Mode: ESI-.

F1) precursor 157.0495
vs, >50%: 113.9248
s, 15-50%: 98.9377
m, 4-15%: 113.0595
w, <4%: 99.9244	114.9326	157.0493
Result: Likely inorganic or metal-containing ion. (p = 0.80) The spectrum may be mixed. tR 1049 s. CE 21.5.

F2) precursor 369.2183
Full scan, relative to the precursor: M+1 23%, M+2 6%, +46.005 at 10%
vs, >50%: 233.1652 [C14H21N2O- loss of C8H8O2]	295.1812 [C19H23N2O- loss of C3H6O2]
m, 4-15%: 54.9783	87.0050	88.8720	114.0702	137.1718	165.9297	306.2874	330.9711
Result: Ion formula probably C22H29N2O3-. (p = 0.51). tR 1050 s. CE 21.5.

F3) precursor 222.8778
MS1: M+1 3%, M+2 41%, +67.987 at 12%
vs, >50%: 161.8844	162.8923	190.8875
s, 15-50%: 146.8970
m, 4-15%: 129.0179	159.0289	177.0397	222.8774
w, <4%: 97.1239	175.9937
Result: Likely inorganic or metal-containing ion. (p = 0.80). tR 1050 s. CE 21.5.

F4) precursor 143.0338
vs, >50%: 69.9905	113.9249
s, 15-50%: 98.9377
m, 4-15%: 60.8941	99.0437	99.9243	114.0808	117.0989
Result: Likely inorganic or metal-containing ion. A better scan would help confirm this. (p = 0.78) The spectrum may be mixed. tR 1051 s. CE 21.5.

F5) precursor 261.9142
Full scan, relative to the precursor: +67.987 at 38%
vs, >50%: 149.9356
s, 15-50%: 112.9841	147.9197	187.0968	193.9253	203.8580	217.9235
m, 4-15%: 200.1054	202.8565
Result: Likely inorganic or metal-containing ion. (p = 0.80). tR 1051 s. CE 21.5.

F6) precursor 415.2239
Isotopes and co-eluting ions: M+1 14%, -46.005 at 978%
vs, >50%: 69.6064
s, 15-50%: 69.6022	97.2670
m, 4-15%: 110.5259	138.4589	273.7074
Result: Ion formula probably C23H31N2O5-. A better scan would help confirm this. Some main peaks are unassigned, so the spectrum may be mixed. tR 1051 s. CE 21.5.

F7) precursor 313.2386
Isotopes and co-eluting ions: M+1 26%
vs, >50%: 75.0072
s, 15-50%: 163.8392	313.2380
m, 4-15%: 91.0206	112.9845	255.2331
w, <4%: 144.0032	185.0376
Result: C18H33O4-; most likely C18H34O4 as [M-H]-. No structure assigned. Some main peaks are unassigned, so the spectrum may be mixed. tR 1051 s. CE 21.5.

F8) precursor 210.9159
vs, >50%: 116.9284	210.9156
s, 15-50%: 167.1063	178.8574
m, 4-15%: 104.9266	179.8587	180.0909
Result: Likely inorganic or metal-containing ion. (p = 0.80). tR 1052 s. CE 21.5.

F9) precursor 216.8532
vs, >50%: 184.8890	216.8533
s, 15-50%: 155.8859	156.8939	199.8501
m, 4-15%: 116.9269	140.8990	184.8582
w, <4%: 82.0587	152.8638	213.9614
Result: Likely inorganic or metal-containing ion. (p = 0.80) The spectrum may be mixed. tR 1053 s. CE 21.5.

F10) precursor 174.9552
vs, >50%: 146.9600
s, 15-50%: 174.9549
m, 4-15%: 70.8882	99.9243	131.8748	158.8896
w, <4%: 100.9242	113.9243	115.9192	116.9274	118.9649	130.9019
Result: Likely inorganic or metal-containing ion. A better scan would help confirm this. (p = 0.78). tR 1053 s. CE 21.5.

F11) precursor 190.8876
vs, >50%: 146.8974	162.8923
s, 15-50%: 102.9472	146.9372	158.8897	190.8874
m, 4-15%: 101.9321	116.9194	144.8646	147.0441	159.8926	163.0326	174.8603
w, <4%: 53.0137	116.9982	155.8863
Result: Likely inorganic or metal-containing ion. (p = 0.80) The spectrum may be mixed. tR 1054 s. CE 21.5.

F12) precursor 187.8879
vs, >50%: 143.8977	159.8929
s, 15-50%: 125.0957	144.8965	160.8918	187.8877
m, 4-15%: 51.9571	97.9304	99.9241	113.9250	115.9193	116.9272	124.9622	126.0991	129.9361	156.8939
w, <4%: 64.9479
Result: Likely inorganic or metal-containing ion. (p = 0.80). tR 1054 s. CE 21.5.

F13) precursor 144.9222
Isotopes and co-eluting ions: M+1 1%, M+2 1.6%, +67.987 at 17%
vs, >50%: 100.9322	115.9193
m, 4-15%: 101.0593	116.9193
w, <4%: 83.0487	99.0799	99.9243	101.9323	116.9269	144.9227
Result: Likely inorganic or metal-containing ion. (p = 0.80). tR 1055 s. CE 21.5.

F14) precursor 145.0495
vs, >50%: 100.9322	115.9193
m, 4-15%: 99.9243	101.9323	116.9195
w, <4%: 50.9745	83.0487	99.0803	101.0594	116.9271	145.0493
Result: Likely inorganic or metal-containing ion. (p = 0.80) The spectrum may be mixed. tR 1055 s. CE 21.5.

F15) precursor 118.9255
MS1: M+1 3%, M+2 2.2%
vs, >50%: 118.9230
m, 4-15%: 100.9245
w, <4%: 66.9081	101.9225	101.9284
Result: Likely inorganic or metal-containing ion. A better scan would help confirm this. (p = 0.78). tR 1055 s. CE 21.5.

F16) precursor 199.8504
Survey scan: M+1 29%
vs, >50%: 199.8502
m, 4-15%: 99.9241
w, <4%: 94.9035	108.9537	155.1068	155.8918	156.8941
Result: Likely inorganic or metal-containing ion. (p = 0.80). tR 1055 s. CE 21.5.

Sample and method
Species: Solanum lycopersicum
Mass spectrometer: Thermo Q Exactive Plus Orbitrap
Study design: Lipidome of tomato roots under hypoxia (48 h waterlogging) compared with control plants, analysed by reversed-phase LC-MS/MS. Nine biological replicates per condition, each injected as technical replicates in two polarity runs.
This injection: extract: isopropanol/chloroform/methanol lipid extraction; method: C30 reversed phase, negative mode; treatment: hypoxia (48 h waterlogging); strain: Moneymaker; material: roots
Study: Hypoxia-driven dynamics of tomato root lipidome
